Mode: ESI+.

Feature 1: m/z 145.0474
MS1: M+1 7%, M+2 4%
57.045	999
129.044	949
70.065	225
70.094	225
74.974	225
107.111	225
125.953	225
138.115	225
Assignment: No annotation. tR 4.0 min. Collision energy 20.

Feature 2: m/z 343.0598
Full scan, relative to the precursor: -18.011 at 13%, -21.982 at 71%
45.032	999	C2H5O+
95.084	802
151.999	802
165.046	787
167.055	711	C5H11O6+ (C7H5NaO4 lost)
237.997	696
146.028	530
167.029	530	C6H8NaO4+ (C6H8O6 lost)
148.037	500
168.031	454
193.079	136
Assignment: Tentative composition C12H16NaO10+. This ion alone may not settle the call. Estimated probability 0.83. tR 4.0 min. Collision energy 20.

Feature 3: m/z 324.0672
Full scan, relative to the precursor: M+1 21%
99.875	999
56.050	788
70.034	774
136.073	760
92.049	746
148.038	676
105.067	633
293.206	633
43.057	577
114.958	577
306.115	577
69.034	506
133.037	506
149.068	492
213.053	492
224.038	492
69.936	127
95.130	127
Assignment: Precursor loses C6H8O6 to 148.038. Small ions: 56.050 C3H6N+. tR 4.0 min. Collision energy 20.

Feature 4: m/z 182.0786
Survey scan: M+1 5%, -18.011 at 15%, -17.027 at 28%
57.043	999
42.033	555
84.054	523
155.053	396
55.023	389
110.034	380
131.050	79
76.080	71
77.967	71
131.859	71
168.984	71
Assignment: Tentative composition C9H12NO3+. A better scan would help confirm this. Much of the strong signal is not assigned to this ion. tR 4.0 min. Collision energy 20.

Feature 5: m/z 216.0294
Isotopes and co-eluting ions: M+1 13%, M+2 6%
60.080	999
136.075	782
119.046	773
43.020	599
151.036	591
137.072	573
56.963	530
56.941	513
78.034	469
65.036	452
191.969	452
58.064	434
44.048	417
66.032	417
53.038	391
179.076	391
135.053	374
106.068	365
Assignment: Small ions: 58.064 C3H8N+, 44.048 C2H6N+. tR 4.0 min. Collision energy 20.

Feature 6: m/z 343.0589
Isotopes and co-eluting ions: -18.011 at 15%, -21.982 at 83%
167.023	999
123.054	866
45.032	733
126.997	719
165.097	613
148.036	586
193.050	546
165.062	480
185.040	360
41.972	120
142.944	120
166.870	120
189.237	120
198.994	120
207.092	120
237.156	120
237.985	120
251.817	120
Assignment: Tentative composition C12H16NaO10+. This ion alone may not settle the call. Much of the strong signal is not assigned to this ion. tR 4.0 min. Collision energy 20.

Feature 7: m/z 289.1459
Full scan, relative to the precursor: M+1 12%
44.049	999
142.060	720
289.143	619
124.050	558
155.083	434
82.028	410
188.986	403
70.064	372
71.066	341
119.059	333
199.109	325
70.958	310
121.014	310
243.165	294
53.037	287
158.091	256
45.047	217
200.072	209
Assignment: Small ions: 70.064 C4H8N+, 44.049 C2H6N+. Commonly read as 70.064 (proline immonium), though other structures fit. tR 4.0 min. Collision energy 20.

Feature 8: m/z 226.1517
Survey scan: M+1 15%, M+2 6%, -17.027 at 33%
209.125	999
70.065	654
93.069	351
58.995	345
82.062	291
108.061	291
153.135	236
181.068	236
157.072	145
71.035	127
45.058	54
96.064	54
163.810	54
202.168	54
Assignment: Tentative composition C11H20N3O2+. A better scan would help confirm this. tR 4.0 min. Collision energy 20.

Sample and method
Sample origin: Homo sapiens
MS platform: Bruker TIMS tof MS
Sample metadata: material: urine; extract: untreated raw urine; factor: Metabolite peak Area; sample source: Urine; chromatography: Reversed phase; Bruker Intensity Solo 1.8 C18-2 (2.1 × 100 mm 1.8 μm 90 Å)
Dataset: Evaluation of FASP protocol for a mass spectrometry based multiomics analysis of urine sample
